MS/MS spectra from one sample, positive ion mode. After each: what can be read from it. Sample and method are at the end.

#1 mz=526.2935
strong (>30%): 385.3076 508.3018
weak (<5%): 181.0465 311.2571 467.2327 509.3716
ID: Best ion formula, uncertain: C30H36N7O2+. This scan alone may not settle the call. tR 6.8 min.

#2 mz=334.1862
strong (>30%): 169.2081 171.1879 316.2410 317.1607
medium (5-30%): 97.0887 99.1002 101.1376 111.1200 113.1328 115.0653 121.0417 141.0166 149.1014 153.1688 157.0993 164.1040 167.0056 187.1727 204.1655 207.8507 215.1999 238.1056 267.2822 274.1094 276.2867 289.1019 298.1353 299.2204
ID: Composition C15H28NO7+; not identified further. This scan alone may not settle the call. tR 6.8 min.

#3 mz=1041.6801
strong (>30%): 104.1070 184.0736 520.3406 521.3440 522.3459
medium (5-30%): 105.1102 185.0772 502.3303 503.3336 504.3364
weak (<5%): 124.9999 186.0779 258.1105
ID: Best ion formula, uncertain: C52H101N2O14P2+. The selected precursor is its M+2 isotope peak. (p = 0.76). tR 6.9 min.

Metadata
Source: Homo sapiens
Acquired on: LTQ Velos ETD
Method: LC-MS/MS lipidomics positive mode
Clinical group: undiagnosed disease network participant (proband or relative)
Material: blood plasma
Dataset: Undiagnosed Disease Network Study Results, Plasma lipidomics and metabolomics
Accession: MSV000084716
